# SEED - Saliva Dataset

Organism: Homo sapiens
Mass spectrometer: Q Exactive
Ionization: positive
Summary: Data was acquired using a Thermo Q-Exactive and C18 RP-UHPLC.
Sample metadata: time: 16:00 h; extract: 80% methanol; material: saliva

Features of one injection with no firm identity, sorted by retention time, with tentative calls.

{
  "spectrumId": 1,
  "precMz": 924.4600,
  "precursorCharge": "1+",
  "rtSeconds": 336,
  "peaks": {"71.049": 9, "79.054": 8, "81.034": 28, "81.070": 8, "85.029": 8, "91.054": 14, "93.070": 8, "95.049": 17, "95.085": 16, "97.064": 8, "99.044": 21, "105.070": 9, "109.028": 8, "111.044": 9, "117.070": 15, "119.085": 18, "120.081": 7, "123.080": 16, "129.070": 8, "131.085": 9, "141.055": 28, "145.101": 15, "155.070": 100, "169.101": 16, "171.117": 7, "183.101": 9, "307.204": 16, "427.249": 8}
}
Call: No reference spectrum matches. No formula scored well. Small ions: 171.117 C13H15+, 169.101 C13H13+, 145.101 C11H13+, 131.085 C10H11+, 129.070 C10H9+, 120.081 C8H10N+, 119.085 C9H11+, 117.070 C9H9+, 105.070 C8H9+, 95.085 C7H11+, 93.070 C7H9+, 91.054 C7H7+, 85.029 C4H5O2+, 81.070 C6H9+, 79.054 C6H7+, 71.049 C4H7O+.

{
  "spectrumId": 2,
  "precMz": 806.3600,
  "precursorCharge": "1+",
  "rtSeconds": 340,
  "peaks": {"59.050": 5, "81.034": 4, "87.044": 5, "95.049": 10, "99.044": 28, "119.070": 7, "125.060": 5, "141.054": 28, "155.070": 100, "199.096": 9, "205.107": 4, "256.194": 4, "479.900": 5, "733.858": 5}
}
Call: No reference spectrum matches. No formula scored well. Small ions: 119.070 C5H11O3+, 87.044 C4H7O2+.

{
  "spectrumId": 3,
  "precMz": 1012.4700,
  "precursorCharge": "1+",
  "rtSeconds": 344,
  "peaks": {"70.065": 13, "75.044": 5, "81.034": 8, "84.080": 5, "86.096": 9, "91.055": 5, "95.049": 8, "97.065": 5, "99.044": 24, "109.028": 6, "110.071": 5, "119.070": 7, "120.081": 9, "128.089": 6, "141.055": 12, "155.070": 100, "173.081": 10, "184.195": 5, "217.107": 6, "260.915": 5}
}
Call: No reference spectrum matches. No formula scored well. Small ions: 120.081 C8H10N+, 119.070 C5H11O3+, 95.049 C6H7O+, 91.055 C7H7+, 86.096 C5H12N+, 70.065 C4H8N+.

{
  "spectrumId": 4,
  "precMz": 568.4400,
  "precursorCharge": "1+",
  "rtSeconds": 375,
  "peaks": {"69.049": 5, "85.065": [6, "C5H9O+"], "89.060": [100, "C4H9O2+"], "95.085": [6, "C7H11+"], "109.101": [11, "C8H13+"], "133.086": [65, "C6H13O3+"], "137.133": [9, "C10H17+"], "177.114": 6, "225.222": [24, "C15H29O+"], "269.247": [8, "C17H33O2+"], "393.905": 6, "403.007": 8, "498.170": 8}
}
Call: Best ion formula, uncertain: C29H62NO9+. Another ion of the same compound would help confirm this. (p = 0.65)

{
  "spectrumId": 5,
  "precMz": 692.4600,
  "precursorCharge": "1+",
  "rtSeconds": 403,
  "peaks": {"71.086": [31, "C5H11+"], "85.101": [9, "C6H13+"], "87.044": [49, "C4H7O2+"], "89.060": [27, "C4H9O2+"], "103.039": [100, "C4H7O3+"], "106.051": 8, "131.070": [13, "C6H11O3+"], "133.086": [13, "C6H13O3+"], "247.205": [8, "C17H27O+"], "291.230": [9, "C19H31O2+"], "399.903": 8, "639.349": 8}
}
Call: [M+NH4]+ of C35H62O12; a weak lead is CCCCCCCCCc1ccc(OCCOCCOCCOCCOCCOCCOCCOCCOCCOCC(=O)O)cc1 or something close to it. (p = 0.53).
Chance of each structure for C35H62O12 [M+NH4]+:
CCCCCCCCCc1ccc(OCCOCCOCCOCCOCCOCCOCCOCCOCCOCC(=O)O)cc1: 42%
CCC(C)CCC(CC)c1ccc(OCCOCCOCCOCCOCCOCCOCCOCCOCCOCC(=O)O)cc1: 6%
none of these: 52%

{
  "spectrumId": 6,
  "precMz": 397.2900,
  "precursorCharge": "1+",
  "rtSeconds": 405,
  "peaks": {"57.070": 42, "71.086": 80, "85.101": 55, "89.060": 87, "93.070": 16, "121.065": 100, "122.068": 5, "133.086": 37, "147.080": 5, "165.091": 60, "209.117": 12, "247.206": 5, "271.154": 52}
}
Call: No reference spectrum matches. No formula scored well. Small ions: 93.070 C7H9+, 89.060 C4H9O2+, 85.101 C6H13+, 71.086 C5H11+, 57.070 C4H9+.

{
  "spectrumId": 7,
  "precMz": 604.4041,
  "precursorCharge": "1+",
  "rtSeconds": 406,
  "peaks": {"57.070": [8, "C4H9+"], "59.050": [6, "C3H7O+"], "71.086": [19, "C5H11+"], "85.101": [13, "C6H13+"], "87.044": [52, "C4H7O2+"], "89.060": [22, "C4H9O2+"], "103.039": [100, "C4H7O3+"], "103.075": [5, "C5H11O2+"], "121.065": [17, "C8H9O+"], "131.070": [19, "C6H11O3+"], "133.086": [16, "C6H13O3+"], "147.065": [13, "C6H11O4+"], "147.081": [4, "C10H11O+"], "149.096": [4, "C10H13O+"], "165.091": [7, "C10H13O2+"], "175.097": [8, "C8H15O4+"], "209.117": [5, "C12H17O3+"], "247.206": [8, "C17H27O+"], "291.231": [20, "C19H31O2+"], "447.347": [4, "C28H47O4+"]}
}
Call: [M+NH4]+ of C31H54O10; a weak lead is CCCCCCCCCc1ccc(OCCOCCOCCOCCOCCOCCOCCOCC(=O)O)cc1 or something close to it. Class: Phenol ethers. (p = 0.52).
Chance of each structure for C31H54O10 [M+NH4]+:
CCCCCCCCCc1ccc(OCCOCCOCCOCCOCCOCCOCCOCC(=O)O)cc1: 39%
CCC(C)CCC(CC)c1ccc(OCCOCCOCCOCCOCCOCCOCCOCC(=O)O)cc1: 5%
CCCCCCC(C)(C)c1ccc(OCCOCCOCCOCCOCCOCCOCCOCC(=O)O)cc1 (in silico): 3%
none of these: 53%

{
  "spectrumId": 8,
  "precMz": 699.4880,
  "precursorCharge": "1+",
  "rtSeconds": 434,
  "peaks": {"56.022": 5, "57.070": [10, "C4H9+"], "69.929": 7, "71.086": [34, "C5H11+"], "85.101": [7, "C6H13+"], "89.060": [41, "C4H9O2+"], "103.039": [100, "C4H7O3+"], "133.086": [16, "C6H13O3+"], "147.065": [10, "C6H11O4+"], "256.917": 8, "267.245": 8, "649.864": 9, "687.220": 9}
}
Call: Best ion formula, uncertain: C35H71O13+. Another ion of the same compound would help confirm this. (p = 0.89)
